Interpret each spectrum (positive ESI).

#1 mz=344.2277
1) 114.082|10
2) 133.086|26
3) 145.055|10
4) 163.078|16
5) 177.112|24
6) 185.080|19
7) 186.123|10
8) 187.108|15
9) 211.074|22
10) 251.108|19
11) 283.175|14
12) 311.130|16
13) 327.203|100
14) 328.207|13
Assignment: Likely heptaethylene glycol, OCCOCCOCCOCCOCCOCCOCCO (C14H30O8, [M+NH4]+). Class: Organooxygen compounds. A better scan would help confirm this. Confidence 0.90. tR 2.3 min.
Possible structures for C14H30O8 [M+NH4]+ (probability): heptaethylene glycol, OCCOCCOCCOCCOCCOCCOCCO 90%; other 10%
Peak formulas, by exact mass: 327.203: C14H31O8+ (NH3 lost); 283.175: C12H27O7+ (C2H7NO lost); 185.080: C9H13O4+ (C5H21NO4 lost); 177.112: C8H17O4+ (C6H17NO4 lost); 133.086: C6H13O3+

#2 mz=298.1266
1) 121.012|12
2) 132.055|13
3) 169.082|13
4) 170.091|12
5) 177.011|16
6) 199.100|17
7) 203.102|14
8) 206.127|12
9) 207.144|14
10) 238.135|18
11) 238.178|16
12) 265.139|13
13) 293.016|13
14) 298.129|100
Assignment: Ion formula C12H21NNaO6+; adduct and structure open. This ion alone may not settle the call. tR 2.3 min.

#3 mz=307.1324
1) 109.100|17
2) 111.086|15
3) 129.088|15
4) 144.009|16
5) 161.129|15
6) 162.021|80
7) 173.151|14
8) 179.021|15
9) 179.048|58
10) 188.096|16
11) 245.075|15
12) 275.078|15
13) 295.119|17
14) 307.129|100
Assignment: Tentative composition C12H23N2O5S+. Confidence 0.58. tR 2.3 min.
Possible structures (probability): CCCCC(O)CC(=O)NC(CS)C(=O)NCC(=O)O as [M+H]+ (in silico) 11%; COC(=O)C1COC(=S)N1C(=O)C(C)C(O)C(C)C as [M+NH4]+ 4%; other 85%
Peak formulas, by exact mass: 307.129: precursor; 179.048: C5H11N2O3S+ (C7H12O2 lost); 162.021: C5H8NO3S+ (C7H15NO2 lost); 161.129: C7H17N2O2+ (C5H6O3S lost); 109.100: C8H13+ (C4H10N2O5S lost)

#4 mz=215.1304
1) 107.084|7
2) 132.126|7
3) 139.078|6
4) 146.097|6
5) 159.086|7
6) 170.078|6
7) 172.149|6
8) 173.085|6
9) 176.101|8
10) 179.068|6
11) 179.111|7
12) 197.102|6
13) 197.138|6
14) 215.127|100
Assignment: Mass differences fit 2 H2O to 179.111, C3H6 to 173.085. tR 2.3 min.

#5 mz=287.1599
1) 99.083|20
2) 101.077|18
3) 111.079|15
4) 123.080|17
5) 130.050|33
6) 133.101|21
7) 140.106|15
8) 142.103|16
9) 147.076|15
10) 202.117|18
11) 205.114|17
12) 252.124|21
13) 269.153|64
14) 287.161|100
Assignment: Ion formula C13H23N2O5+; adduct and structure open. A better scan would help confirm this. tR 2.3 min.

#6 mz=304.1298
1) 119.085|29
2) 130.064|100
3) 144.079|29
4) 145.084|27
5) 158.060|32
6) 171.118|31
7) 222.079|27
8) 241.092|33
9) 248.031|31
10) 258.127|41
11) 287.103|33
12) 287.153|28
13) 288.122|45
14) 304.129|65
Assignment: Ion formula C15H18N3O4+; adduct and structure open. A better scan would help confirm this. tR 2.4 min.

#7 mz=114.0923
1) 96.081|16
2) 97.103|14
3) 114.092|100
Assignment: Tentative composition C6H12NO+. A better scan would help confirm this. Confidence 0.84. tR 2.4 min.
Peak formulas, by exact mass: 114.092: precursor; 96.081: C6H10N+ (H2O lost)

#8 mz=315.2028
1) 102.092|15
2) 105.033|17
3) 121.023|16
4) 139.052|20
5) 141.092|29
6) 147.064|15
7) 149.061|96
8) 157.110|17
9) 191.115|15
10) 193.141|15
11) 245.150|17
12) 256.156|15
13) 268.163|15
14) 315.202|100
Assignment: Formula candidates: C14H27N4O4+, score 0.14. tR 2.4 min.

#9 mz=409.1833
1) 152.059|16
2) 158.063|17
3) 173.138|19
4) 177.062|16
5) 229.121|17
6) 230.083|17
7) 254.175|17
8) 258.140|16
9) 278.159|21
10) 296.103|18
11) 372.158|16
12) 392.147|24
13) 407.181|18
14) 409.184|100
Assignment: Tentative composition C19H30NaO8+. This ion alone may not settle the call. tR 2.4 min.

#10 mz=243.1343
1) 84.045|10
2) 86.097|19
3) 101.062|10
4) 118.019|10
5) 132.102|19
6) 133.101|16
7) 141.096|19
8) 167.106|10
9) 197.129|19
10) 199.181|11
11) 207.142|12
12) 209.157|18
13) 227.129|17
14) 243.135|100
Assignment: Ion formula C11H19N2O4+; adduct and structure open. A better scan would help confirm this. tR 2.4 min.

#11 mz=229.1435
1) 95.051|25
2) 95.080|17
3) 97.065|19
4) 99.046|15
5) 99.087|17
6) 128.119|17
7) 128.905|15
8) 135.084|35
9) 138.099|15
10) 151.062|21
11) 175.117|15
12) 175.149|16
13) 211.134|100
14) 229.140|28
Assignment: Ion formula C12H21O4+; adduct and structure open. A better scan would help confirm this. Much of the strong signal is not assigned to this ion. tR 2.4 min.

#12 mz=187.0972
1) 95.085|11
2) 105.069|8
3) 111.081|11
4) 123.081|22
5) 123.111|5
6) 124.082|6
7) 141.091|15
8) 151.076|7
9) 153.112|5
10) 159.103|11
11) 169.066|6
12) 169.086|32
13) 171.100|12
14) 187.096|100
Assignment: C9H15O4+; most likely C9H14O4 as [M+H]+. No structure assigned. Confidence 0.83. tR 2.4 min.
Peak formulas, by exact mass: 187.096: precursor; 169.086: C9H13O3+ (H2O lost); 159.103: C8H15O3+ (CO lost); 151.076: C9H11O2+ (2 H2O lost); 141.091: C8H13O2+ (CH2O2 lost); 123.081: C8H11O+ (CH2O2 + H2O lost); 111.081: C7H11O+ (C2H4O3 lost); 105.069: C8H9+ (CH6O4 lost); 95.085: C7H11+ (C2H4O4 lost)

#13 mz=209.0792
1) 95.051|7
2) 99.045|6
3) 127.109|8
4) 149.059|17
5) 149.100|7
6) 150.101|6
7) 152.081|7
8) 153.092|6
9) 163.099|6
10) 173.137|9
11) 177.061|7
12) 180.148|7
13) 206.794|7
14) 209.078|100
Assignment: Tentative composition C9H14NaO4+. A better scan would help confirm this. tR 2.4 min.

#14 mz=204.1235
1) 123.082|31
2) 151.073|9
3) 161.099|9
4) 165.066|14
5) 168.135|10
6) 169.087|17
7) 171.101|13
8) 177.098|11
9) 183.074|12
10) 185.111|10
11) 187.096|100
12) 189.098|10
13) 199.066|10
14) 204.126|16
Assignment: Tentative composition C9H18NO4+. Confidence 0.72. tR 2.4 min.
Peak formulas, by exact mass: 187.096: C9H15O4+ (NH3 lost); 169.087: C9H13O3+ (H2O + NH3 lost); 123.082: C8H11O+ (CH7NO3 lost)

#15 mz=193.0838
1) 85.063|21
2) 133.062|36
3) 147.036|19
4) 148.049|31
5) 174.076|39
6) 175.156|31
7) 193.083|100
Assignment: Ion formula C9H14NaO3+; adduct and structure open. This ion alone may not settle the call. tR 2.5 min.

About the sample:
Species: Homo sapiens
MS platform: maXis
Method: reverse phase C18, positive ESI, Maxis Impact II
Material: skin swab, armpit
Clinical group: healthy
Time: Week 11
Data set: Lululemon clothes study
Repository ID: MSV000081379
